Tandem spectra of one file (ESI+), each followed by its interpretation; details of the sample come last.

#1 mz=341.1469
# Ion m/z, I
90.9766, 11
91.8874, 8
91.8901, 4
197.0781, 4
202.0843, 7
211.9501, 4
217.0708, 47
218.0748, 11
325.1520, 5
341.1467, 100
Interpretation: Best ion formula, uncertain: C17H22N2NaO4+. Confidence 0.79. RT = 3.2 min.
Assigned peaks: 341.1467: C17H22N2NaO4+ (precursor) | 217.0708: C10H12NNaO3+• | 202.0843: C10H13NNaO2+ | 197.0781: C8H14NaO4+

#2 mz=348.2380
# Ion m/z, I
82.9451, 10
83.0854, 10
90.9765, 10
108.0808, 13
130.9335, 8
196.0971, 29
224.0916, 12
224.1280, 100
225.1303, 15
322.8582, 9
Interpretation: By mass alone: 108.0808 C7H10N+, 83.0854 C6H11+. RT = 3.3 min

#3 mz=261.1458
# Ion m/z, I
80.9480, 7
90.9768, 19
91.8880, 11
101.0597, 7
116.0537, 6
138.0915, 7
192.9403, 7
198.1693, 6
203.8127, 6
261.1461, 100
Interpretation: Best ion formula, uncertain: C14H22NaO3+. This ion alone may not settle the call. RT = 3.4 min

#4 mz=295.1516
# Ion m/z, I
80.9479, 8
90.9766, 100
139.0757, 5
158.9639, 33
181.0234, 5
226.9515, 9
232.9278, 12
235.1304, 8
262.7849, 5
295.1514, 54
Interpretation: Best ion formula, uncertain: C14H24NaO5+. This ion alone may not settle the call. Some main peaks are unassigned, so the spectrum may be mixed. RT = 3.5 min

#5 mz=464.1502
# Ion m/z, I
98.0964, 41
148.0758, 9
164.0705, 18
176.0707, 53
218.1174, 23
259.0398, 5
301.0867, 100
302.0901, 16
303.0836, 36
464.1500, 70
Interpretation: Tentatively O=C1CCc2ccc(OCCCCN3CCN(c4ccc(O)c(Cl)c4Cl)CC3)cc2N1 (C23H27Cl2N3O3, [M+H]+). Confidence 0.59. RT = 3.5 min.
Candidates for C23H27Cl2N3O3 [M+H]+, with the chance of each: O=C1CCc2ccc(OCCCCN3CCN(c4ccc(O)c(Cl)c4Cl)CC3)cc2N1: 0.59 | O=C1CCc2ccc(OCCCCN3CC[N+]([O-])(c4cccc(Cl)c4Cl)CC3)cc2N1: 0.06 | O=C1CCc2ccc(OCCCC[N+]3([O-])CCN(c4cccc(Cl)c4Cl)CC3)cc2N1: 0.05 | other: 0.30
Assigned peaks: 464.1500: C23H28Cl2N3O3+ (precursor) | 301.0867: C14H19Cl2N2O+ | 259.0398: C11H13Cl2N2O+ | 218.1174: C13H16NO2+ | 176.0707: C10H10NO2+ | 164.0705: C9H10NO2+ | 148.0758: C9H10NO+ | 98.0964: C6H12N+

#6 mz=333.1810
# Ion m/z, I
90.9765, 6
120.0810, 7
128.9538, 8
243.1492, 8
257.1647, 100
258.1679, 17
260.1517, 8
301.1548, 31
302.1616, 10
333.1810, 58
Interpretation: Best ion formula, uncertain: C18H25N2O4+. Confidence 0.77. RT = 3.5 min.
Assigned peaks: 333.1810: C18H25N2O4+ (precursor) | 301.1548: C17H21N2O3+ | 257.1647: C16H21N2O+ | 243.1492: C15H19N2O+ | 120.0810: C8H10N+

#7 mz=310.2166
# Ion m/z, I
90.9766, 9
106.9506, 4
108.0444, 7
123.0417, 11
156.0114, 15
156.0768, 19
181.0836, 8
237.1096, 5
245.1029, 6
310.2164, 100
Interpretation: By mass alone: 108.0444 C6H6NO+. RT = 3.5 min

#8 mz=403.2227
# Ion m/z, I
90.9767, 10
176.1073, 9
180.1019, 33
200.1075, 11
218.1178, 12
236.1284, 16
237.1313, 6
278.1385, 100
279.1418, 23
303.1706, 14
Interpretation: Best ion formula, uncertain: C22H31N2O5+. A better scan would help confirm this. Confidence 0.78. RT = 3.6 min.
Assigned peaks: 303.1706: C17H23N2O3+ | 278.1385: C15H20NO4+ | 236.1284: C13H18NO3+ | 218.1178: C13H16NO2+ | 200.1075: C13H14NO+ | 180.1019: C10H14NO2+ | 176.1073: C11H14NO+

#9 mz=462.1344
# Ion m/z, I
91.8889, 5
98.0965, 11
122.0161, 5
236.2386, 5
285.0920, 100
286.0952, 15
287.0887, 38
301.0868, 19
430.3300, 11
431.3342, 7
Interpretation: Best ion formula, uncertain: C23H26Cl2N3O3+. Confidence 0.55. RT = 3.6 min.
Assigned peaks: 301.0868: C14H19Cl2N2O+ | 285.0920: C14H19Cl2N2+ | 98.0965: C6H12N+

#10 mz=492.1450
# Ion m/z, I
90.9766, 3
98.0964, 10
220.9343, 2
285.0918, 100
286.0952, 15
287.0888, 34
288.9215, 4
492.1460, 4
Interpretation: By mass alone: 98.0964 C6H12N+. Ranked ion formulas (unconfirmed): C20H31NO9PS+, score 0.08. RT = 3.6 min

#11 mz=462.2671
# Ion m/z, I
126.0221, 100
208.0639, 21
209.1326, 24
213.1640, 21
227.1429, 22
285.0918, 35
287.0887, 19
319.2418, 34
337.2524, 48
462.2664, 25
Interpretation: Best ion formula, uncertain: C26H40NO4S+. Confidence 0.64. RT = 3.7 min.
Assigned peaks: 462.2664: C26H40NO4S+ (precursor) | 337.2524: C24H33O+ | 319.2418: C24H31+ | 227.1429: C16H19O+ | 213.1640: C16H21+ | 209.1326: C16H17+ | 208.0639: C7H14NO4S+ | 126.0221: C2H8NO3S+

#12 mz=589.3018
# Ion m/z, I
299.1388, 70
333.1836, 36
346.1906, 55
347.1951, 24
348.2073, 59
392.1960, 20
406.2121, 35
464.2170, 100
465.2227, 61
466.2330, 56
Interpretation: Likely formula C33H40N4O6 ([M+H]+, ion C33H41N4O6+). Confidence 0.84. RT = 3.7 min.
Candidates for C33H40N4O6 [M+H]+, with the chance of each: CC=C1C(=CC2=NC(=Cc3[nH]c(CC4NC(=O)C(CC)=C4C)c(C)c3CCC(=O)O)C(CCC(=O)O)=C2C)NC(=O)C1C (in silico): 0.13 | other: 0.87
Assigned peaks: 466.2330: C26H32N3O5+ | 464.2170: C26H30N3O5+ | 406.2121: C24H28N3O3+ | 392.1960: C23H26N3O3+ | 348.2073: C22H26N3O+ | 346.1906: C22H24N3O+ | 333.1836: C21H23N3O+• | 299.1388: C17H19N2O3+

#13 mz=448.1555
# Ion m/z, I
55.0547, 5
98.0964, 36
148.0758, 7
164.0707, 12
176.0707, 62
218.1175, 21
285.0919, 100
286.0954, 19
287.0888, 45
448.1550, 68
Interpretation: [M+H]+ of C23H27Cl2N3O2, probably Aripiprazole, O=C1CCc2ccc(OCCCCN3CCN(c4cccc(Cl)c4Cl)CC3)cc2N1. Confidence 0.88. RT = 3.8 min.
Candidates for C23H27Cl2N3O2 [M+H]+, with the chance of each: Aripiprazole, O=C1CCc2ccc(OCCCCN3CCN(c4cccc(Cl)c4Cl)CC3)cc2N1: 0.88 | other: 0.12
Assigned peaks: 448.1550: C23H28Cl2N3O2+ (precursor) | 285.0919: C14H19Cl2N2+ | 218.1175: C13H16NO2+ | 176.0707: C10H10NO2+ | 164.0707: C9H10NO2+ | 148.0758: C9H10NO+ | 98.0964: C6H12N+ | 55.0547: C4H7+

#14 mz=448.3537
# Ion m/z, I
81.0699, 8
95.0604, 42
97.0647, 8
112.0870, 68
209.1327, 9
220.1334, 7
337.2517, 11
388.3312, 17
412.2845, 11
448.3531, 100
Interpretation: Best ion formula, uncertain: C26H46N3O3+. Confidence 0.53. RT = 3.9 min.
Assigned peaks: 448.3531: C26H46N3O3+ (precursor) | 388.3312: C24H42N3O+ | 337.2517: C24H33O+ | 220.1334: C13H18NO2+ | 209.1327: C16H17+ | 112.0870: C5H10N3+ | 95.0604: C5H7N2+ | 81.0699: C6H9+

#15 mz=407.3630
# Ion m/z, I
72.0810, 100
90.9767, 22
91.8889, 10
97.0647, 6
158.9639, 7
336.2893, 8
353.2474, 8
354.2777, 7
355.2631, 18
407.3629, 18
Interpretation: Best ion formula, uncertain: C25H47N2O2+. Confidence 0.65. RT = 3.9 min.
Assigned peaks: 407.3629: C25H47N2O2+ (precursor) | 336.2893: C21H38NO2+ | 97.0647: C6H9O+ | 72.0810: C4H10N+

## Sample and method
Source: Homo sapiens
Instrument: Q Exactive
Sample: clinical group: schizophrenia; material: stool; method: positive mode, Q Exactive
Study: Schizophrenia and aging study
Keywords: Metabolomics, Stool, LC/MS
